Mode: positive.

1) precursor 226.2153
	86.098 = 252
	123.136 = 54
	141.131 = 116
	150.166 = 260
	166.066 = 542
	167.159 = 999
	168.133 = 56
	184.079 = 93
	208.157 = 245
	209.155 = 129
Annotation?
Tentative composition C14H28NO+. This scan alone may not settle the call. Much of the strong signal is not assigned to this ion. Eluted at 81.2 min.

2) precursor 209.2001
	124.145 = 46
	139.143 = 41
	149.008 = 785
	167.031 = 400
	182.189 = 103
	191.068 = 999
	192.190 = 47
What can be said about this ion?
Composition C13H25N2+; not identified further. This scan alone may not settle the call. Much of the strong signal is not assigned to this ion. Eluted at 81.2 min.

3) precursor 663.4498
	439.201 = 125 C26H32O4P+
	495.263 = 999 C30H40O4P+
	551.326 = 777 C34H48O4P+
	607.388 = 237 C38H56O4P+
Identity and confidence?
Likely Tris(2,4-di-tert-butylphenyl)phosphate, CC(C)(C)c1ccc(OP(=O)(Oc2ccc(C(C)(C)C)cc2C(C)(C)C)Oc2ccc(C(C)(C)C)cc2C(C)(C)C)c(C(C)(C)C)c1 (C42H63O4P, [M+H]+). Confidence 0.80. Eluted at 81.4 min.
Possible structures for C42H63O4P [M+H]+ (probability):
  Tris(2,4-di-tert-butylphenyl)phosphate, CC(C)(C)c1ccc(OP(=O)(Oc2ccc(C(C)(C)C)cc2C(C)(C)C)Oc2ccc(C(C)(C)C)cc2C(C)(C)C)c(C(C)(C)C)c1 (0.80)
  tris(3,5-ditert-butylphenyl) phosphate, CC(C)(C)c1cc(OP(=O)(Oc2cc(C(C)(C)C)cc(C(C)(C)C)c2)Oc2cc(C(C)(C)C)cc(C(C)(C)C)c2)cc(C(C)(C)C)c1 (0.04)
  other (0.16)

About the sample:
Sample origin: Homo sapiens
Mass spectrometer: LTQ Orbitrap Velos
Study design: Lipidomics of primary human airway epithelial cells infected with recombinant icMERS-CoV or mock-treated, sampled over a 0 to 48 h time course. The design compares infected with time-matched mock cells to define the host lipid response.
Time: 48 h
Treatment: icMERS-CoV infection
Extract: MPLEx chloroform/methanol, lipid phase
Material: primary human airway epithelial cells
Method: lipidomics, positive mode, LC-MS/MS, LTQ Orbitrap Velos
Study: Primary human airway epithelial cells lipidome response to an icMERS coronavirus
Accession: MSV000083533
